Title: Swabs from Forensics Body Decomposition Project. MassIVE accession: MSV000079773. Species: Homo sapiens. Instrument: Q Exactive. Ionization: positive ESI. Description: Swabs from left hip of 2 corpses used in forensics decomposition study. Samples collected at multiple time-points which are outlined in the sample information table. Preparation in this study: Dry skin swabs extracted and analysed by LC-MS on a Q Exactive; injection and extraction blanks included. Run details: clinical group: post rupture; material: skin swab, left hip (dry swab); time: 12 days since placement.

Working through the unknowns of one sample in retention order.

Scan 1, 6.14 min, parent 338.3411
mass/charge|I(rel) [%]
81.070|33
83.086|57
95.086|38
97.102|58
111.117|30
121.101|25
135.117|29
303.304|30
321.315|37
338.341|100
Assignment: Ion C22H44NO+, likely [M+H]+ of C22H43NO; structure open.
Assigned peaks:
- 81.070 = C6H9+
- 83.086 = C6H11+
- 95.086 = C7H11+
- 97.102 = C7H13+
- 111.117 = C8H15+
- 121.101 = C9H13+
- 135.117 = C10H15+
- 303.304 = C22H39+
- 321.315 = C22H41O+
- 338.341 = C22H44NO+ precursor

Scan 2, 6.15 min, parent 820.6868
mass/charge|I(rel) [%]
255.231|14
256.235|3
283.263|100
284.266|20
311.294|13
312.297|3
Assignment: [M+NH4]+ of C46H90O10; a weak lead is CCCCCCCCCCCCCCCC(=O)OCCOCCOCCOCCOCCOCCOCCOC(=O)CCCCCCCCCCCCCCC or something close to it.
Assigned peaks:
- 255.231 = C16H31O2+
- 283.263 = C18H35O2+
- 311.294 = C20H39O2+
Ranked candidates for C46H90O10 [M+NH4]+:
- CCCCCCCCCCCCCCCC(=O)OCCOCCOCCOCCOCCOCCOCCOC(=O)CCCCCCCCCCCCCCC: 54%
- other: 46%

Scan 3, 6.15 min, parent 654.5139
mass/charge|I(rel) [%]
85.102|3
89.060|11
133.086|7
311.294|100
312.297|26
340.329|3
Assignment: [M+NH4]+ of C34H68O10; probably CCCCCCCCCCCCCCCCCC(=O)OCCOCCOCCOCCOCCOCCOCCOCCO or a near isomer.
Assigned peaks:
- 311.294 = C20H39O2+
Ranked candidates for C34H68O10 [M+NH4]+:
- CCCCCCCCCCCCCCCCCC(=O)OCCOCCOCCOCCOCCOCCOCCOCCO: 74%
- other: 26%

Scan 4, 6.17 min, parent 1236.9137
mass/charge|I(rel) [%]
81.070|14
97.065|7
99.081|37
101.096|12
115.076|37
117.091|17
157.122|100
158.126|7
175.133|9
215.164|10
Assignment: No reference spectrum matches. No confident formula. By mass alone: 101.096 C6H13O+, 97.065 C6H9O+, 81.070 C6H9+.

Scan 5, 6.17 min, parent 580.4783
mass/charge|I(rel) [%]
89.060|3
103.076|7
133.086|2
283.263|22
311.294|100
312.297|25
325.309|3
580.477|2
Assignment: [M+NH4]+ of C31H62O8; probably CCCCCCCCCCCCCCCCCC(=O)OCCOCCOCCOCCOCCOCCOC or a near isomer. Class: Fatty Acyls.
Assigned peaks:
- 103.076 = C5H11O2+
- 283.263 = C18H35O2+
- 311.294 = C20H39O2+
- 580.477 = C31H66NO8+ precursor
Ranked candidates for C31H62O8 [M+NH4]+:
- CCCCCCCCCCCCCCCCCC(=O)OCCOCCOCCOCCOCCOCCOC: 70%
- other: 30%

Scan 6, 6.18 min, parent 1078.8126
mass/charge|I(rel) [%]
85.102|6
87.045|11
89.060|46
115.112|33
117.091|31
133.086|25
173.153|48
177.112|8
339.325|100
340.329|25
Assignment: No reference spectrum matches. No confident formula. By mass alone: 89.060 C4H9O2+, 87.045 C4H7O2+, 85.102 C6H13+.

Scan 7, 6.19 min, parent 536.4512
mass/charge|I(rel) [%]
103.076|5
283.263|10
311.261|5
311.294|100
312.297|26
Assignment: The ion is C29H62NO7+. Much of the strong signal is not assigned to this ion.

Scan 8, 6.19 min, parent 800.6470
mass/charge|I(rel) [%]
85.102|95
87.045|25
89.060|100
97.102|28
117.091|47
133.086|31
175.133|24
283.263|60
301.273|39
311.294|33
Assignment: Ion C42H90NO12+, likely [M+NH4]+ of C42H86O12; structure open.
Assigned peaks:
- 85.102 = C6H13+
- 87.045 = C4H7O2+
- 97.102 = C7H13+
- 117.091 = C6H13O2+
- 175.133 = C9H19O3+
- 283.263 = C18H35O2+
- 301.273 = C18H37O3+
- 311.294 = C20H39O2+
Ranked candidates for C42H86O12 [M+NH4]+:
- CCCCCCCCCCCCCCOCC(C)OCC(C)OCC(C)OCC(C)OCC(C)OCC(C)OCCOCCOCCOCCOCCO: 25%
- other: 75%

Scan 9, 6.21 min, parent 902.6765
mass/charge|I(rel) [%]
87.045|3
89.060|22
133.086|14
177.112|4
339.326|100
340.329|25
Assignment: [M+NH4]+ of C46H92O15; a weak lead is CCCCCCCCCCCCCCCCCCCC(=O)OCCOCCOCCOCCOCCOCCOCCOCCOCCOCCOCCOCCOCCO or something close to it.
Assigned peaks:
- 89.060 = C4H9O2+
- 339.326 = C22H43O2+
Ranked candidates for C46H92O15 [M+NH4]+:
- CCCCCCCCCCCCCCCCCCCC(=O)OCCOCCOCCOCCOCCOCCOCCOCCOCCOCCOCCOCCOCCO: 68%
- other: 32%

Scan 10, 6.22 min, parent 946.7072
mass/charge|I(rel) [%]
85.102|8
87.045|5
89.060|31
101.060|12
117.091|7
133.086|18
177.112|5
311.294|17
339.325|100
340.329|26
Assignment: Best ion formula, uncertain: C48H100NO16+. Another ion of the same compound would help confirm this.
Assigned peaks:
- 85.102 = C6H13+
- 87.045 = C4H7O2+
- 89.060 = C4H9O2+
- 101.060 = C5H9O2+
- 117.091 = C6H13O2+
- 177.112 = C8H17O4+
- 311.294 = C20H39O2+
- 339.325 = C22H43O2+

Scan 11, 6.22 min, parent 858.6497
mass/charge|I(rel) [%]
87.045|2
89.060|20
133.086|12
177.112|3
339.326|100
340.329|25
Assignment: Ion C44H92NO14+, likely [M+NH4]+ of C44H88O14; structure open.
Assigned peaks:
- 89.060 = C4H9O2+
- 339.326 = C22H43O2+
Ranked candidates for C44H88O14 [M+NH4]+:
- CCCCCCCCCCCCCCCCCCCC(=O)OCCOCCOCCOCCOCCOCCOCCOCCOCCOCCOCCOCCO (in silico): 18%
- CCCCCCCCC=CCCCCCCCCOCCOCCOCCOCCOCCOCCOCCOCCOCCOCCOCCOCCOCCO (in silico): 3%
- other: 79%

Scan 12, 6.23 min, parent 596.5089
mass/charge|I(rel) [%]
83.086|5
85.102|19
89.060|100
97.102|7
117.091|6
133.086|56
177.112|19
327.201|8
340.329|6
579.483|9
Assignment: [M+NH4]+ of C32H66O8; a weak lead is CCCCCCCCCCCCCCCCCCOCCOCCOCCOCCOCCOCCOCCO or something close to it. Class: Organooxygen compounds.
Assigned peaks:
- 83.086 = C6H11+
- 85.102 = C6H13+
- 97.102 = C7H13+
- 117.091 = C6H13O2+
- 327.201 = C14H31O8+
- 579.483 = C32H67O8+
Ranked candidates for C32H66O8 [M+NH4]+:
- CCCCCCCCCCCCCCCCCCOCCOCCOCCOCCOCCOCCOCCO: 65%
- other: 35%

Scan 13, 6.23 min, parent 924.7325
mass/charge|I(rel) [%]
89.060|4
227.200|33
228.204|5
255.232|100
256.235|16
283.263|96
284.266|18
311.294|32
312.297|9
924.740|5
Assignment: [M+NH4]+ of C50H98O13; a weak lead is CCCCCCCCCCCCCCCCCC(=O)OCCOCCOCCOCCOCCOCCOCCOCCOCCOCCOC(=O)CCCCCCCCCCC or something close to it.
Assigned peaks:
- 227.200 = C14H27O2+
- 255.232 = C16H31O2+
- 283.263 = C18H35O2+
- 311.294 = C20H39O2+
- 924.740 = C50H102NO13+ precursor
Ranked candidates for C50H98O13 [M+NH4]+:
- CCCCCCCCCCCCCCCCCC(=O)OCCOCCOCCOCCOCCOCCOCCOCCOCCOCCOC(=O)CCCCCCCCCCC: 66%
- other: 34%

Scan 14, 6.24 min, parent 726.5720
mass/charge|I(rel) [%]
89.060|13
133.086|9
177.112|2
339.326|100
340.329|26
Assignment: Ion C38H80NO11+, likely [M+NH4]+ of C38H76O11; structure open.
Assigned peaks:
- 339.326 = C22H43O2+
Ranked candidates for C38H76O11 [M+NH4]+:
- CCCCCCCCC=CCCCCCCCCOCCOCCOCCOCCOCCOCCOCCOCCOCCOCCO: 23%
- CCCCCCCCCCCCCCCCCCCC(=O)OCCOCCOCCOCCOCCOCCOCCOCCOCCO (in silico): 11%
- other: 66%

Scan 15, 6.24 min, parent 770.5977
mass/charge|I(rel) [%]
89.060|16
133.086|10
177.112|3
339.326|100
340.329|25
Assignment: Ion C40H84NO12+, likely [M+NH4]+ of C40H80O12; structure open.
Assigned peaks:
- 89.060 = C4H9O2+
- 339.326 = C22H43O2+
Ranked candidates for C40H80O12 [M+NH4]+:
- CCCCCCCCCCCCCCCCCCCC(=O)OCCOCCOCCOCCOCCOCCOCCOCCOCCOCCO (in silico): 14%
- CCCCCCCCC=CCCCCCCCCOCCOCCOCCOCCOCCOCCOCCOCCOCCOCCOCCO (in silico): 3%
- other: 83%

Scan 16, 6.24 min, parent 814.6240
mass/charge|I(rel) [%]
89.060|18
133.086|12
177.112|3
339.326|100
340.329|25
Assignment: Ion C42H88NO13+, likely [M+NH4]+ of C42H84O13; structure open.
Assigned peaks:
- 89.060 = C4H9O2+
- 339.326 = C22H43O2+
Ranked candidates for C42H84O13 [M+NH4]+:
- CCCCCCCCCCCCCCCCCCCC(=O)OCCOCCOCCOCCOCCOCCOCCOCCOCCOCCOCCO (in silico): 19%
- other: 81%

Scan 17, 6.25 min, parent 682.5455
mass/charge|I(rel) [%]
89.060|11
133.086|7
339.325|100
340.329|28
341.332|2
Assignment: Ion C36H76NO10+, likely [M+NH4]+ of C36H72O10; structure open.
Assigned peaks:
- 339.325 = C22H43O2+
Ranked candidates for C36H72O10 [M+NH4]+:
- CCCCCCCCCCCCCCCCCCCC(=O)OCCOCCOCCOCCOCCOCCOCCOCCO (in silico): 18%
- CCCCCCCCC=CCCCCCCCCOCCOCCOCCOCCOCCOCCOCCOCCOCCO: 5%
- other: 77%

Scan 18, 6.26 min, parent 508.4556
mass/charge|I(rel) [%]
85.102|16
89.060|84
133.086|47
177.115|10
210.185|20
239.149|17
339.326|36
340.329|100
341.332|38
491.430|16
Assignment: The ion is C28H62NO6+.
Assigned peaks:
- 85.102 = C6H13+
- 210.185 = C13H24NO+
- 239.149 = C10H23O6+
- 491.430 = C28H59O6+

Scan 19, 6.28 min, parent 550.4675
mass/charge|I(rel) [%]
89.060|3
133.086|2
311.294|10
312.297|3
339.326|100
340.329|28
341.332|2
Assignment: Ion C30H64NO7+, likely [M+NH4]+ of C30H60O7; structure open. Much of the strong signal is not assigned to this ion.

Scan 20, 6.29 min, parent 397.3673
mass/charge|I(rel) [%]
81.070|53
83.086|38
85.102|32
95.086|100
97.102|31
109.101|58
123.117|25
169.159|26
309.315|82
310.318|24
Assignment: Ion C25H49O3+, likely [M+H]+ of C25H48O3; structure open.
Assigned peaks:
- 81.070 = C6H9+
- 83.086 = C6H11+
- 85.102 = C6H13+
- 95.086 = C7H11+
- 97.102 = C7H13+
- 109.101 = C8H13+
- 123.117 = C9H15+
- 169.159 = C11H21O+
- 309.315 = C21H41O+

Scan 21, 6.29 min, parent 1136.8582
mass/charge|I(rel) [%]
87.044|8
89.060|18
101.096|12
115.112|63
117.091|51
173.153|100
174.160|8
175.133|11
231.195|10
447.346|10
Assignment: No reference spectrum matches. No confident formula. By mass alone: 89.060 C4H9O2+, 87.044 C4H7O2+.

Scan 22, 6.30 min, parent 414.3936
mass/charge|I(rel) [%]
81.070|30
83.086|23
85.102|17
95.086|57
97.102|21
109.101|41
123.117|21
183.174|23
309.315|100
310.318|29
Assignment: Ion C25H52NO3+, likely [M+NH4]+ of C25H48O3; structure open. Class: Fatty Acyls.
Assigned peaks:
- 81.070 = C6H9+
- 83.086 = C6H11+
- 85.102 = C6H13+
- 95.086 = C7H11+
- 97.102 = C7H13+
- 109.101 = C8H13+
- 123.117 = C9H15+
- 183.174 = C12H23O+
- 309.315 = C21H41O+

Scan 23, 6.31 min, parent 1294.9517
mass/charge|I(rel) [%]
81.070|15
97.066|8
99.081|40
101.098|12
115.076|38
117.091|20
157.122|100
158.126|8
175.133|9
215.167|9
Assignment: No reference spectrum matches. No confident formula. By mass alone: 81.070 C6H9+.

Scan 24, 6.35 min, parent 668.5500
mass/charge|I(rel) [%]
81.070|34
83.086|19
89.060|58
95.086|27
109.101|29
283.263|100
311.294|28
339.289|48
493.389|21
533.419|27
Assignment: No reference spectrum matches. No confident formula. By mass alone: 109.101 C8H13+, 95.086 C7H11+, 89.060 C4H9O2+, 83.086 C6H11+, 81.070 C6H9+.

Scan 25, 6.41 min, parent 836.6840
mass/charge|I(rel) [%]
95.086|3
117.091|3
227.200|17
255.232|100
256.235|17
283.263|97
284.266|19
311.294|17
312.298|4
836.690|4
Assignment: [M+NH4]+ of C46H90O11; a weak lead is CCCCCCCCCCCCCCCCCC(=O)OCCOCCOCCOCCOCCOCCOCCOCCOC(=O)CCCCCCCCCCC or something close to it.
Assigned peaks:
- 227.200 = C14H27O2+
- 255.232 = C16H31O2+
- 283.263 = C18H35O2+
- 311.294 = C20H39O2+
- 836.690 = C46H94NO11+ precursor
Ranked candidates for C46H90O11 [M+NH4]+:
- CCCCCCCCCCCCCCCCCC(=O)OCCOCCOCCOCCOCCOCCOCCOCCOC(=O)CCCCCCCCCCC: 51%
- other: 49%

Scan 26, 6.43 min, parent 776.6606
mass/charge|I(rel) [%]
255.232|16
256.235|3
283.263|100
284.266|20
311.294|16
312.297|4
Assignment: Best ion formula, uncertain: C44H90NO9+.
Assigned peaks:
- 255.232 = C16H31O2+
- 283.263 = C18H35O2+
- 311.294 = C20H39O2+
Ranked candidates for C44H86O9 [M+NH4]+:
- CCCCCCCCCCCCCCCC(=O)OCCOCCOCCOCCOCCOCCOC(=O)CCCCCCCCCCCCCCC: 45%
- other: 55%

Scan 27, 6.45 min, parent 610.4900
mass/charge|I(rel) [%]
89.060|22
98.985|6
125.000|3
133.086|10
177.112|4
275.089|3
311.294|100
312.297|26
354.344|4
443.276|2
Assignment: [M+NH4]+ of C32H64O9; a weak lead is CCCCCCCCCCCCCCCCCC(=O)OCCOCCOCCOCCOCCOCCOCCO or something close to it.
Assigned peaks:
- 311.294 = C20H39O2+
Ranked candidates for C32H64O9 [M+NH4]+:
- CCCCCCCCCCCCCCCCCC(=O)OCCOCCOCCOCCOCCOCCOCCO: 67%
- other: 33%

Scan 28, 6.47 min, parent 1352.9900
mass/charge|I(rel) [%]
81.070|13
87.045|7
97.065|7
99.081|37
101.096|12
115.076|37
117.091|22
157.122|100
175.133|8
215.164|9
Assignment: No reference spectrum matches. No confident formula. By mass alone: 99.081 C6H11O+, 97.065 C6H9O+, 87.045 C4H7O2+, 81.070 C6H9+.

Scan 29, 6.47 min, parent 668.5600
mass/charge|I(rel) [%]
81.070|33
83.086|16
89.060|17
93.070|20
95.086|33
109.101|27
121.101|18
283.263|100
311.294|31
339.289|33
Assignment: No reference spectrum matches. No confident formula. By mass alone: 121.101 C9H13+, 109.101 C8H13+, 95.086 C7H11+, 93.070 C7H9+, 89.060 C4H9O2+, 83.086 C6H11+, 81.070 C6H9+.

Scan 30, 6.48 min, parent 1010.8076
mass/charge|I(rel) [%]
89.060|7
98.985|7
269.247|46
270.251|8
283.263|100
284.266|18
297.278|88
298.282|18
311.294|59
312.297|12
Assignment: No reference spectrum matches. No confident formula. By mass alone: 89.060 C4H9O2+.
